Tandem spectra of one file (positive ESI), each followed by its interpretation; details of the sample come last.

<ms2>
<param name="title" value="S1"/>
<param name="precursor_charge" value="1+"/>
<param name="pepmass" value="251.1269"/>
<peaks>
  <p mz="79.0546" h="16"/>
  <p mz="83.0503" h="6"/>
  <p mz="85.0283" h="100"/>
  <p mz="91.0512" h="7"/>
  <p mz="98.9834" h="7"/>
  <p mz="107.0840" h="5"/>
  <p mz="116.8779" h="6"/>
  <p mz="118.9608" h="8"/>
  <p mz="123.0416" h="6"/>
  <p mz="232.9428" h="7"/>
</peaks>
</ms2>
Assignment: By mass alone: 85.0283 C4H5O2+, 79.0546 C6H7+. Candidate ion formulas, none certain: C14H19O4+ (score 0.11, explains 29%).

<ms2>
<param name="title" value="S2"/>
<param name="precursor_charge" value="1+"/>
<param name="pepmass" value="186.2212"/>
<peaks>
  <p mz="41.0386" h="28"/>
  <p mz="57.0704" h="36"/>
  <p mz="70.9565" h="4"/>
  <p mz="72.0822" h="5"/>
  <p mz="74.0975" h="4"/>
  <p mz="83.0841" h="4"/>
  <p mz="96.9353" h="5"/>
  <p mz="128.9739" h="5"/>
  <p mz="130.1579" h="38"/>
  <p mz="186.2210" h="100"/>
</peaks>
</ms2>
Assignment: Ion formula probably C12H28N+. The call may need more than this one scan. (p = 0.84).
Fragment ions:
186.2210 C12H28N+ (precursor)
130.1579 C8H20N+ (loss of C4H8)
57.0704 C4H9+
41.0386 C3H5+

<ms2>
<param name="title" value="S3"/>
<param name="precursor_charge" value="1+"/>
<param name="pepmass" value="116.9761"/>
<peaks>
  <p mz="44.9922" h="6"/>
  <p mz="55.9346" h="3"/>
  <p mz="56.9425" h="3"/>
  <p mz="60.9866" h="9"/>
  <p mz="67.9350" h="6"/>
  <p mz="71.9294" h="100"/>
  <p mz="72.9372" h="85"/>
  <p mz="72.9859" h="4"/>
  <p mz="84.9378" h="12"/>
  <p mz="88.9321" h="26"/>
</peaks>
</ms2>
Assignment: Likely inorganic or metal-containing ion. (p = 0.80).

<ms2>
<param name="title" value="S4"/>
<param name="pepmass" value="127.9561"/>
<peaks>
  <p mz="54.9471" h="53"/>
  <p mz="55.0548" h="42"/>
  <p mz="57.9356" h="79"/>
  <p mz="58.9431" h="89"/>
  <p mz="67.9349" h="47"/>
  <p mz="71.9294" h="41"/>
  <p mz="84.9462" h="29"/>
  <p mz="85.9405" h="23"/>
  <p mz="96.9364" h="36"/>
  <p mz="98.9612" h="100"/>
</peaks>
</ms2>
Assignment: Likely inorganic or metal-containing ion. (p = 0.80).

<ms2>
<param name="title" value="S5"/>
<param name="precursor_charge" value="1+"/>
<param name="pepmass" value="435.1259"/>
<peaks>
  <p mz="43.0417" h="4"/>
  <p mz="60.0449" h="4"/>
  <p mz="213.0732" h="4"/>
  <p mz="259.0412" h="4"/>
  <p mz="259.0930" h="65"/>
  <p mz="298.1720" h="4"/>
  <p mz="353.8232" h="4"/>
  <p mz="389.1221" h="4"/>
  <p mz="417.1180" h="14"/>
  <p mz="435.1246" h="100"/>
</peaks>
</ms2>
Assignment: Ion formula probably C19H24NaO10+. (p = 0.80).
Fragment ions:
435.1246 C19H24NaO10+ (precursor)
259.0930 C13H16NaO4+
259.0412 C8H12NaO8+
213.0732 C8H14NaO5+

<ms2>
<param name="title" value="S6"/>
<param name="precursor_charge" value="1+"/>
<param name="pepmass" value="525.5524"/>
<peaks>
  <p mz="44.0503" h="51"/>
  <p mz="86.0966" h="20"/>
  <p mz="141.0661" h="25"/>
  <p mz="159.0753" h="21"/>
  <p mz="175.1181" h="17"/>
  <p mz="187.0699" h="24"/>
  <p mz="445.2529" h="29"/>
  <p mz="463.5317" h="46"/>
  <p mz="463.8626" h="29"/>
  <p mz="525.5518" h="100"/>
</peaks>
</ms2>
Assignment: By mass alone: 86.0966 C5H12N+. Commonly read as 86.0966 (leucine or isoleucine immonium), though other structures fit.

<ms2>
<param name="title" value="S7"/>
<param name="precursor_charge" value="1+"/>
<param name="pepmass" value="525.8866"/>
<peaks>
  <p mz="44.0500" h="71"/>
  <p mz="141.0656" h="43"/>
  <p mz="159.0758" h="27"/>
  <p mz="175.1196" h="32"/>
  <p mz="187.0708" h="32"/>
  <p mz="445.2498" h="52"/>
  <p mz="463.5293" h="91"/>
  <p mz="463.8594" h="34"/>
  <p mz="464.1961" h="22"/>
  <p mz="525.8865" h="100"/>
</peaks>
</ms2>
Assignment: By mass alone: 159.0758 C6H11N2O3+, 141.0656 C6H9N2O2+, 44.0500 C2H6N+.

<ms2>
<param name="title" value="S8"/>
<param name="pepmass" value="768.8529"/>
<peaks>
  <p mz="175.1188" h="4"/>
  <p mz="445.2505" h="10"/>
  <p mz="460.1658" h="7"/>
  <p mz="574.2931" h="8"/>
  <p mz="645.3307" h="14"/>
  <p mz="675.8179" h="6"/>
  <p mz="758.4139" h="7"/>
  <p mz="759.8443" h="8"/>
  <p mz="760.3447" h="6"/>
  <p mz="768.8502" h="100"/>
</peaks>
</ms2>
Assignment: Unknown.

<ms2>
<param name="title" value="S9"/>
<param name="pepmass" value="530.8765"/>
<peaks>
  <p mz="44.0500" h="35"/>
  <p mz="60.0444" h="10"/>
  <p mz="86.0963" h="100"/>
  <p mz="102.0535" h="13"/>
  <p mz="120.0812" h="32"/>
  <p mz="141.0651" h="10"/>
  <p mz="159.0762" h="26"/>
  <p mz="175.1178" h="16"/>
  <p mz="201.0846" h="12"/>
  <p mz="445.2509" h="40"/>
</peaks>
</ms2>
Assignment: By mass alone: 159.0762 C6H11N2O3+, 141.0651 C6H9N2O2+, 86.0963 C5H12N+, 60.0444 C2H6NO+, 44.0500 C2H6N+. Commonly read as 86.0963 (leucine or isoleucine immonium), though other structures fit.

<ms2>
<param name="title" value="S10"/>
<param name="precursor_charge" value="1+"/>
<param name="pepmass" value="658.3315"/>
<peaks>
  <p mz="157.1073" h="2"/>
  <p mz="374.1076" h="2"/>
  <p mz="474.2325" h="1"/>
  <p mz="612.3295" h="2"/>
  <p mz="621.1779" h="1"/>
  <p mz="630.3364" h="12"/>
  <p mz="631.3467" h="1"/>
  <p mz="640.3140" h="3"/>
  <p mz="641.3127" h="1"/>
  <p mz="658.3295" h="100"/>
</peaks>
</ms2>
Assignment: Losses from the precursor: CO to 630.3364. By mass alone: 157.1073 C6H13N4O+.

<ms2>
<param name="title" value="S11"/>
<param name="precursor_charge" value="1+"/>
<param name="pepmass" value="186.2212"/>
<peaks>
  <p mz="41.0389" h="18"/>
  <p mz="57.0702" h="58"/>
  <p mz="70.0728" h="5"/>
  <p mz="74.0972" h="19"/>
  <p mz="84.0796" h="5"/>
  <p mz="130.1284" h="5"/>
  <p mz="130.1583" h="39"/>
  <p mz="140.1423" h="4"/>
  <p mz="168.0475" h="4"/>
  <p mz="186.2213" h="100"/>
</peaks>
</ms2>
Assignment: Losses from the precursor: C4H8 to 130.1583. By mass alone: 130.1583 C8H20N+, 57.0702 C4H9+.

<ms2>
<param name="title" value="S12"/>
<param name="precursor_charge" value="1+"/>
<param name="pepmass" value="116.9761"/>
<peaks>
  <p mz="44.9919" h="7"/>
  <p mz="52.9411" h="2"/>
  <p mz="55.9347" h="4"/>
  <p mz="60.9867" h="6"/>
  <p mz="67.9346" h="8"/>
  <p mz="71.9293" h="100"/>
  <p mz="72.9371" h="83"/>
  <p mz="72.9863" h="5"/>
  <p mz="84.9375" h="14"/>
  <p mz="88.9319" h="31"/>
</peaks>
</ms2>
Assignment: Likely inorganic or metal-containing ion. (p = 0.80).

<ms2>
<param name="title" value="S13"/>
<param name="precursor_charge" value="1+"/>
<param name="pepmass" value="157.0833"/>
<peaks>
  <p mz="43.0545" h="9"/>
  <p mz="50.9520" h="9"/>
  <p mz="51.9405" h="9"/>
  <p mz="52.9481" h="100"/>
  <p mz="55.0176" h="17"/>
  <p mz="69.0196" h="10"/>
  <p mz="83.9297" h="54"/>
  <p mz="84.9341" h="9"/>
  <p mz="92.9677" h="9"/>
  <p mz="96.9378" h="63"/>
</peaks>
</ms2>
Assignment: Likely inorganic or metal-containing ion. (p = 0.80).

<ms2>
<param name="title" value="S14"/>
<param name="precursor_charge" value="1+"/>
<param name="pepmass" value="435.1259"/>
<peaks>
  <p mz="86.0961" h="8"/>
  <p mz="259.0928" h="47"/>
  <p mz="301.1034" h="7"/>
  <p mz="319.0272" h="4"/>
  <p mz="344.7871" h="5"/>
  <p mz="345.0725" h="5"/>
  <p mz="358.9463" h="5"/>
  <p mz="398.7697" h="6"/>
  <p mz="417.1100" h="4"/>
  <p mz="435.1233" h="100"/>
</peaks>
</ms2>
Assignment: Losses from the precursor: C6H8O6 to 259.0928. By mass alone: 86.0961 C5H12N+. Commonly read as 86.0961 (leucine or isoleucine immonium), though other structures fit.

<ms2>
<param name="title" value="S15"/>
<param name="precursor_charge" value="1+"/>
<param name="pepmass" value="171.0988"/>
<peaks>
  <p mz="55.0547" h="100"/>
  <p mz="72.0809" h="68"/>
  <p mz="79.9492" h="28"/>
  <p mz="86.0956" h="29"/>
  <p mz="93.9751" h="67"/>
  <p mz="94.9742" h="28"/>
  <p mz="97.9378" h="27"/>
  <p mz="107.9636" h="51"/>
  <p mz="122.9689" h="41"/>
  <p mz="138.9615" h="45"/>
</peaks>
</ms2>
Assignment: Unassigned.

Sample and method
Organism or sample type: Homo sapiens
Instrument: 6545 Q-TOF LC/MS
Data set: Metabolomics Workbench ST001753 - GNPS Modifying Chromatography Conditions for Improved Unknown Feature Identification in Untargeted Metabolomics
